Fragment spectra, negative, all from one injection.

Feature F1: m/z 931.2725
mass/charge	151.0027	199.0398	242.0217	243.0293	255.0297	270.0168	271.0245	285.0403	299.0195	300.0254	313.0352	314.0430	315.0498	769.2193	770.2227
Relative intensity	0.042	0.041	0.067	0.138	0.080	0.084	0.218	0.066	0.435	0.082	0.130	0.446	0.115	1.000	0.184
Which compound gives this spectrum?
Losses from the precursor: C6H10O5 to 769.2193. [M-H]- of C40H52O25; a weak lead is COc1cc(-c2oc3cc(OC4OC(CO)C(O)C(O)C4O)cc(O)c3c(=O)c2OC2OC(COC3OC(C)C(O)C(O)C3O)C(O)C(O)C2OC2OC(C)C(O)C(O)C2O)ccc1O or something close to it. Class: Flavonoids. Confidence 0.53. CE 27.5.
Possible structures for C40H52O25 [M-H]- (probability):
- COc1cc(-c2oc3cc(OC4OC(CO)C(O)C(O)C4O)cc(O)c3c(=O)c2OC2OC(COC3OC(C)C(O)C(O)C3O)C(O)C(O)C2OC2OC(C)C(O)C(O)C2O)ccc1O: 12%
- COc1cc(-c2oc3cc(O)cc(O)c3c(=O)c2OC2OC(COC3OC(C)C(O)C(O)C3O)C(O)C(O)C2OC2OC(C)C(O)C(O)C2O)ccc1OC1OC(CO)C(O)C(O)C1O (in silico): 5%
- something else: 83%

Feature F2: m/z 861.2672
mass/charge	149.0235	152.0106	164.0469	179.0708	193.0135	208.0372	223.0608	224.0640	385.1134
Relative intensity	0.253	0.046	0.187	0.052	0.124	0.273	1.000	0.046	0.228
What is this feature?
Ion formula probably C37H49O23-. Confidence 0.71. CE 27.5.

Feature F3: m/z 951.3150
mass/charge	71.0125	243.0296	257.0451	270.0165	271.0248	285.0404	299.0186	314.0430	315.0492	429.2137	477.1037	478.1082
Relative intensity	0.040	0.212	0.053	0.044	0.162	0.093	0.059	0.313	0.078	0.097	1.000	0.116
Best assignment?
C44H55O23-; most likely C44H56O23 as [M-H]-. No structure assigned. Confidence 0.71. CE 27.5.

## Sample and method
Study organism: Opuntia dillenii
MS platform: Q Exactive
Project: Reference metabolome of Opuntia dillenii, several tissues, redundant spectra removed
